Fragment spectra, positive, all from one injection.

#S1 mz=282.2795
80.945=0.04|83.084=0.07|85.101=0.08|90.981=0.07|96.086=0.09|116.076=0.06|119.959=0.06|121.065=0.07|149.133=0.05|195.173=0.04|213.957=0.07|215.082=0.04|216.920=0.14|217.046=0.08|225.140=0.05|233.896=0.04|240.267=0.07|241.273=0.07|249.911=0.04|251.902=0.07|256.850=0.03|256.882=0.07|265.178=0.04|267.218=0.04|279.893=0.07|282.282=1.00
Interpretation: Tentative composition C18H36NO+. RT = 13.9 min

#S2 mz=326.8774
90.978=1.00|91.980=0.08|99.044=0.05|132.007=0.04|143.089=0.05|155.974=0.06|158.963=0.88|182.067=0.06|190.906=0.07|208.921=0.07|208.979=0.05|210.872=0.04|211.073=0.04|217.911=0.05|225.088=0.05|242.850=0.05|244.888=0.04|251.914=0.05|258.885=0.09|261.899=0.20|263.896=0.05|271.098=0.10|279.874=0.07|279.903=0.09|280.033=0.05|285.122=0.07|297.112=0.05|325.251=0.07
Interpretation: Reads as salt cluster ion (C2H6O6Cl2Na4K+). A better scan would help confirm this. Estimated probability 0.93. RT = 13.9 min

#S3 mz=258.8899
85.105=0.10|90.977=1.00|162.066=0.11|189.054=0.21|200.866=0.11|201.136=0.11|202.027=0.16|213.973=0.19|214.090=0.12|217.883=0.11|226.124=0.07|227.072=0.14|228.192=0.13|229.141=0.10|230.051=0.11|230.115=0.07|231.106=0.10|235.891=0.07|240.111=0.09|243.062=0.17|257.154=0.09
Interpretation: Reads as salt cluster ion (CH5O4Cl2Na3K+). A better scan would help confirm this. Estimated probability 0.94. RT = 13.9 min

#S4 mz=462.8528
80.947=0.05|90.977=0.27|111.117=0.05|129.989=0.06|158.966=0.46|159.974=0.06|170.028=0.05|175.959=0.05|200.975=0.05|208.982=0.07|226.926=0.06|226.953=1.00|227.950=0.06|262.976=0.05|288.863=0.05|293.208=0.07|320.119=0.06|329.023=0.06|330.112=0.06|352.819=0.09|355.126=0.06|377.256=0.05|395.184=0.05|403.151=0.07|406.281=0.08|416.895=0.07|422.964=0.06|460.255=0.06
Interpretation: Tentative composition C17H7BrCl2KO4+. A better scan would help confirm this. Much of the strong signal is not assigned to this ion. RT = 13.9 min

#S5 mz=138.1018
81.070=0.04 <C6H9+>|121.076=0.05 <C7H9N2+>|123.078=0.05|138.102=1.00 <precursor>
Interpretation: Likely formula C7H11N3 ([M+H]+, ion C7H12N3+). Estimated probability 0.95. RT = 14.0 min.
Candidates for C7H11N3 [M+H]+, with the chance of each: 2,4,6-triaminotoluene, Cc1c(N)cc(N)cc1N 0.37; 5,5-dimethyl-1,3-diazepin-2-amine, CC1(C)C=CN=C(N)N=C1 0.19; 4-N,6-dimethylpyridine-3,4-diamine, CNc1cc(C)ncc1N 0.09; 2-ethylpyridine-3,4-diamine, CCc1nccc(N)c1N 0.03; none of these 0.32

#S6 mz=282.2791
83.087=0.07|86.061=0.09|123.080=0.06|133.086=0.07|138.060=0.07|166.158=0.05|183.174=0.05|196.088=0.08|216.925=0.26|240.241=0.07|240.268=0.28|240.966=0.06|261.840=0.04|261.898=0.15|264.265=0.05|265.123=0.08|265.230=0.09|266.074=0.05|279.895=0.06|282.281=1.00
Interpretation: Tentative composition C18H36NO+. RT = 14.0 min

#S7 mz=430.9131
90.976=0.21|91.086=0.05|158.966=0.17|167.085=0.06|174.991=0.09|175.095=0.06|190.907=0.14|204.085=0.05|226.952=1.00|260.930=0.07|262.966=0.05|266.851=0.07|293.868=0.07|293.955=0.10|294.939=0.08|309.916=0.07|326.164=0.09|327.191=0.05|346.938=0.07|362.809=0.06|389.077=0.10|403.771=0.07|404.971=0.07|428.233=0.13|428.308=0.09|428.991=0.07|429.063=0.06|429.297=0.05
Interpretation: Likely inorganic or metal-containing ion. A better scan would help confirm this. Estimated probability 0.73. RT = 14.0 min

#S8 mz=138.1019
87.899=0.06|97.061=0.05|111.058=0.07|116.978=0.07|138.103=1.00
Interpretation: Tentative composition C7H12N3+. RT = 14.0 min

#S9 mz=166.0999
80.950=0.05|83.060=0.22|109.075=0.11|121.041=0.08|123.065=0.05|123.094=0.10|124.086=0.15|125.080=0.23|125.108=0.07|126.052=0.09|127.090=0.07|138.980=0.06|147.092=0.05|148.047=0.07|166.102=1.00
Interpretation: Neutral losses: HNCO to 123.094. No formula scored well. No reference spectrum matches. RT = 14.0 min

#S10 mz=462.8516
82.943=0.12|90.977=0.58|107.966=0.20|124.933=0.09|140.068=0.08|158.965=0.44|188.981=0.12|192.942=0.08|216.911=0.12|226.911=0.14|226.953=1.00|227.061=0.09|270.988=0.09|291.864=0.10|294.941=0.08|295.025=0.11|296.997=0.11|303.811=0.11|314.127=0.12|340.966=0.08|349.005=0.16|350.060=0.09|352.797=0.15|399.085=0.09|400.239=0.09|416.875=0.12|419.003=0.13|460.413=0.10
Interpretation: Tentative composition C17H7BrCl2KO4+. A better scan would help confirm this. Much of the strong signal is not assigned to this ion. RT = 14.0 min

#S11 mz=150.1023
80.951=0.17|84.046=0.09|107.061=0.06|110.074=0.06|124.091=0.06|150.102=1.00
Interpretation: Tentative composition C8H12N3+. RT = 14.0 min

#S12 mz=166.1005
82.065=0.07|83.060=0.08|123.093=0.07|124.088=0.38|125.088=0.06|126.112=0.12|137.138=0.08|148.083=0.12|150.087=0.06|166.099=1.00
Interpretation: Low-mass fragments fit 123.093 C7H11N2+. No formula scored well. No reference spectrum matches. RT = 14.0 min

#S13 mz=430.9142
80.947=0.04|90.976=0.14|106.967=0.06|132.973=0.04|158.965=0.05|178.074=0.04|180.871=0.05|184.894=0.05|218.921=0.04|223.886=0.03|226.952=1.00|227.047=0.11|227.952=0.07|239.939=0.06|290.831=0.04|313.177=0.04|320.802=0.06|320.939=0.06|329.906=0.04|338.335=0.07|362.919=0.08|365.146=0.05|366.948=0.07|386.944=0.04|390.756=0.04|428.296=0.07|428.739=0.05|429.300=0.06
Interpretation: Likely inorganic or metal-containing ion. A better scan would help confirm this. Estimated probability 0.77. RT = 14.0 min

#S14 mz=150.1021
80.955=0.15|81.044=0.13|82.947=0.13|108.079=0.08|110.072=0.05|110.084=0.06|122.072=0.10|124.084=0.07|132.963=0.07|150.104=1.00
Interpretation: Tentative composition C8H12N3+. RT = 14.1 min

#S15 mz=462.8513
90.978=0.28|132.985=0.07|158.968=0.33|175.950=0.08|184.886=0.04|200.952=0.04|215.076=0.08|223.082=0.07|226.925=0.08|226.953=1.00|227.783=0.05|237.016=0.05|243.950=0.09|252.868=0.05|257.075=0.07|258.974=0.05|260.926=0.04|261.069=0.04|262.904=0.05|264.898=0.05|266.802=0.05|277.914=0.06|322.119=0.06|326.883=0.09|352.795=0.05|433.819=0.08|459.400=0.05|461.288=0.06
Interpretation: Likely inorganic or metal-containing ion. A better scan would help confirm this. Estimated probability 0.76. RT = 14.1 min

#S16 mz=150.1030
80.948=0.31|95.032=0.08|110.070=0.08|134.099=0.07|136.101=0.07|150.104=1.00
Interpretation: Tentative composition C8H12N3+. A better scan would help confirm this. RT = 14.1 min

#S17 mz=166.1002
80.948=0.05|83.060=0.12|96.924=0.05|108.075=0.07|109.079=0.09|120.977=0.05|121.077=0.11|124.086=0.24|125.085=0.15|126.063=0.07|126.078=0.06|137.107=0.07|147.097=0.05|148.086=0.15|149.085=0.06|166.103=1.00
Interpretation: No formula scored well. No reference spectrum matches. RT = 14.1 min

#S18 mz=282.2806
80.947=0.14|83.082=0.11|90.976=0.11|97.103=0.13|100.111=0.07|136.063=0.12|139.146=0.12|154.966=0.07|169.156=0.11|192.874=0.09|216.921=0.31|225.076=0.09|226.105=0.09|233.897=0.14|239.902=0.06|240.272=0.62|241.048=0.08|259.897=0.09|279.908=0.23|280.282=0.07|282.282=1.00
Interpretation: Ion formula C18H36NO+; adduct and structure open. A better scan would help confirm this. Much of the strong signal is not assigned to this ion. RT = 14.1 min

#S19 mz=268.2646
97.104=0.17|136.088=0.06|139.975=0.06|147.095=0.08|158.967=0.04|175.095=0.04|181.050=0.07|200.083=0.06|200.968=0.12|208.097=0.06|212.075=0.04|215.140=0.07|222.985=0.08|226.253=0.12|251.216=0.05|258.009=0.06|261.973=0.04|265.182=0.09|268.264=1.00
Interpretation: Tentative composition C17H34NO+. A better scan would help confirm this. RT = 14.1 min

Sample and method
Organism: Citrus sinensis
Instrument: maXis 4G
Study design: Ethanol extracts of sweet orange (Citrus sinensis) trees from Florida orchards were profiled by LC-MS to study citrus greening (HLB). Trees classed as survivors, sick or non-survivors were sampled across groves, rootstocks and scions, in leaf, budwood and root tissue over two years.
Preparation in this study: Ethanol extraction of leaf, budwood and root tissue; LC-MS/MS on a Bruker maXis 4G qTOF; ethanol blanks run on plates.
Strain: Valencia scion
Setting: orchard grove
Health: Sick
Genotype: rootstock Swingle
Material: Budwood
Disease rating: 4
Extract: ethanol
Project: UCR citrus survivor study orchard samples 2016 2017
